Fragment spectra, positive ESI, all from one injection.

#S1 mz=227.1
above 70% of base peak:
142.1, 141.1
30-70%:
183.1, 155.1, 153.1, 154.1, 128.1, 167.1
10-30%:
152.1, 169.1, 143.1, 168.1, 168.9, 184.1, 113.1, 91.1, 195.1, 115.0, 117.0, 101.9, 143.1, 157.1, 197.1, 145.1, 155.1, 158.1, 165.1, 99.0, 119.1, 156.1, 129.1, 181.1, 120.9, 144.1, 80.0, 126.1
Best ion formula, uncertain: C16H19O+. tR 5.6 min.
Possible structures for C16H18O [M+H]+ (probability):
Cc1cc(C=O)c2c(C)ccc(C(C)C)cc1-2 0.39
1,4a-dimethyl-3,4,9,10-tetrahydrophenanthren-2-one, CC1=C2CCc3ccccc3C2(C)CCC1=O 0.05
other 0.56

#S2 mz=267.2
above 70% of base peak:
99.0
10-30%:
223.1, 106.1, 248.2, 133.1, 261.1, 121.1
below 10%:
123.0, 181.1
Best ion formula, uncertain: C12H28O4P+. A better scan would help confirm this. tR 5.7 min.

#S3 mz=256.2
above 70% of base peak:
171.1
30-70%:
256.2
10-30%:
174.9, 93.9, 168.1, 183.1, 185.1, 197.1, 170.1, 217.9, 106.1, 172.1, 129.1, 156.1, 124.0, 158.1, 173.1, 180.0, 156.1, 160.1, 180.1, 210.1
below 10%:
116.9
Best ion formula, uncertain: C18H26N+. A better scan would help confirm this. tR 5.8 min.

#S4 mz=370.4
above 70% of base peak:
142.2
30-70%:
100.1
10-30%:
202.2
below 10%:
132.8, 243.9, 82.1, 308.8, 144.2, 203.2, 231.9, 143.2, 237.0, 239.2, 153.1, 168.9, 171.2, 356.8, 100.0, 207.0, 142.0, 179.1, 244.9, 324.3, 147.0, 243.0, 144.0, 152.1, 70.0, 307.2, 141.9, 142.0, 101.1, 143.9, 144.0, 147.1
Best ion formula, uncertain: C23H48NO2+. A better scan would help confirm this. tR 6.0 min.

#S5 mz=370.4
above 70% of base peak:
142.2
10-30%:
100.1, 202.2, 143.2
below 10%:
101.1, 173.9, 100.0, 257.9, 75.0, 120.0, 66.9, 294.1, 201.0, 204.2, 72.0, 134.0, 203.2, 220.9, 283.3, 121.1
Best ion formula, uncertain: C23H48NO2+. A better scan would help confirm this. tR 6.0 min.

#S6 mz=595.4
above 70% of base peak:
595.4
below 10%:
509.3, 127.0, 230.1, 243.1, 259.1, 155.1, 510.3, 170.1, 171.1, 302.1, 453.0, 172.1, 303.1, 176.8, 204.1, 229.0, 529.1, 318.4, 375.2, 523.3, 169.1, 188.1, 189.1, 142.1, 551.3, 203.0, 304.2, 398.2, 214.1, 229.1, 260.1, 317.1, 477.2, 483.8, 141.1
Best ion formula, uncertain: C33H55O9+. A better scan would help confirm this. tR 6.2 min.

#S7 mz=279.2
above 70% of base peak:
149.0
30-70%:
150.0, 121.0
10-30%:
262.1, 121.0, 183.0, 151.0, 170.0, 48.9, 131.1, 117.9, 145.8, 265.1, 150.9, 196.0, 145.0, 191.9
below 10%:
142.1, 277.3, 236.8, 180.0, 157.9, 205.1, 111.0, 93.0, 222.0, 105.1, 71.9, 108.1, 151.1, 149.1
Likely formula C16H22O4 ([M+H]+, ion C16H23O4+). tR 6.2 min.

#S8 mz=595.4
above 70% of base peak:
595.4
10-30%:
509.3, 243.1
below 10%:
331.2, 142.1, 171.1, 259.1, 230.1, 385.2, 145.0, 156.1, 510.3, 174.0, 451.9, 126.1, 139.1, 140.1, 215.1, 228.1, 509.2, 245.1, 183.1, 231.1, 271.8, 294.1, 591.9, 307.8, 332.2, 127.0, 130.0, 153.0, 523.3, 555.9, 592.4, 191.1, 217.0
Best ion formula, uncertain: C33H55O9+. A better scan would help confirm this. tR 6.2 min.

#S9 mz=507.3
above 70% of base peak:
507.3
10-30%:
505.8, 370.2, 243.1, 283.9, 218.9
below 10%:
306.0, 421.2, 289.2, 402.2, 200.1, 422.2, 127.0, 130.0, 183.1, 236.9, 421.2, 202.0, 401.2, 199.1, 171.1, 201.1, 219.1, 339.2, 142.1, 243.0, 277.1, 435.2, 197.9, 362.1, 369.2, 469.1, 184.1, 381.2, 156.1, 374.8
Best ion formula, uncertain: C29H47O7+. A better scan would help confirm this. tR 6.2 min.

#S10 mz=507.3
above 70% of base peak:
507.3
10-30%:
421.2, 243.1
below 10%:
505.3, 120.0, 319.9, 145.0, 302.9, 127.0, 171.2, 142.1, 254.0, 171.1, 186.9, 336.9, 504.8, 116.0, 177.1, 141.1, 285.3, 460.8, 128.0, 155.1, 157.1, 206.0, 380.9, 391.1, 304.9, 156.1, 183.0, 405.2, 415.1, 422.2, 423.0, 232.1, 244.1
Best ion formula, uncertain: C29H47O7+. A better scan would help confirm this. tR 6.2 min.

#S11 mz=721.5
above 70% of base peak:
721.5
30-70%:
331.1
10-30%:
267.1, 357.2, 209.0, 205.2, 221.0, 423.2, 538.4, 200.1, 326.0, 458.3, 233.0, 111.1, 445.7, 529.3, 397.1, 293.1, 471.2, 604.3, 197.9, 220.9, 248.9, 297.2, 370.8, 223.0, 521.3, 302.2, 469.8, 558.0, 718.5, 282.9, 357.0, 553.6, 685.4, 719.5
Best ion formula, uncertain: C44H70N2O4P+. Another ion of the same compound would help confirm this. tR 6.8 min.

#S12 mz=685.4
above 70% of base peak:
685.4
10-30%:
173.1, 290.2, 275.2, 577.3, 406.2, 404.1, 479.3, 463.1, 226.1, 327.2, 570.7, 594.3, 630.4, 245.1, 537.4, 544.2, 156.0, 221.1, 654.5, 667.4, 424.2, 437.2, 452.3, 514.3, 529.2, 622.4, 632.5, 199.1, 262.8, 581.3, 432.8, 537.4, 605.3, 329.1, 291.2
Best ion formula, uncertain: C42H63NaO4P+. Another ion of the same compound would help confirm this. tR 7.4 min.

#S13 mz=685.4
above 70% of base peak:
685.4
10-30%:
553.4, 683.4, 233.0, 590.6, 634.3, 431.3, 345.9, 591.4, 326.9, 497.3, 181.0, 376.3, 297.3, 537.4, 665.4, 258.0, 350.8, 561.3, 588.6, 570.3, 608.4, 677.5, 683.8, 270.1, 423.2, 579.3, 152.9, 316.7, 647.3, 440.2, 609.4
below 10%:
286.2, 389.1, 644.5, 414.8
Best ion formula, uncertain: C42H63NaO4P+. Another ion of the same compound would help confirm this. tR 7.4 min.

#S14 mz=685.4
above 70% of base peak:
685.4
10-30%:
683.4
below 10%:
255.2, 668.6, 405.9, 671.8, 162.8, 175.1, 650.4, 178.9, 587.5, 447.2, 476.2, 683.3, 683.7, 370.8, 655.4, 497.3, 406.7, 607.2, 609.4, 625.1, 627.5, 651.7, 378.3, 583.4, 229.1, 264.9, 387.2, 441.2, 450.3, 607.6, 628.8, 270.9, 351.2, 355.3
Best ion formula, uncertain: C42H63NaO4P+. Another ion of the same compound would help confirm this. tR 7.5 min.

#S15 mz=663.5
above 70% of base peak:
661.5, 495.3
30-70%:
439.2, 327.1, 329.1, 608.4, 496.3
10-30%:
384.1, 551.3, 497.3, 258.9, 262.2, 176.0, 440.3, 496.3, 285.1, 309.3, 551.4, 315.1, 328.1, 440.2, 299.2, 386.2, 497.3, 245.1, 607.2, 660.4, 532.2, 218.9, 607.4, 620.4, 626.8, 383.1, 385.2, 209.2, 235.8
Composition C42H64O4P+; not identified further. A better scan would help confirm this. tR 7.6 min.

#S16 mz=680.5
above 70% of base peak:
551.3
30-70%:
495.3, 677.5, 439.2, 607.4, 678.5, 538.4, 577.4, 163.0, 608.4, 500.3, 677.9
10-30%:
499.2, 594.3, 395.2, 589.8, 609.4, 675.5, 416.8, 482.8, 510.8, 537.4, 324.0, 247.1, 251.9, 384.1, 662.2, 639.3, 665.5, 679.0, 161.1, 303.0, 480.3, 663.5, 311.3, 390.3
Best ion formula, uncertain: C42H67NO4P+. A better scan would help confirm this. tR 7.6 min.

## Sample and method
Instrument: maXis
Preparation in this study: Stock compounds (10 mM DMSO) pooled per row into methanol, diluted to 10 µM; Kinetex C18 column, 7 min water-acetonitrile gradient with 0.1% formic acid; Bruker maXis qTOF, positive ESI, data-dependent MS/MS.
This injection: extract: methanol; dose: 10 µM; run type: standard
Data set: NIH Pharmacologically Active Library
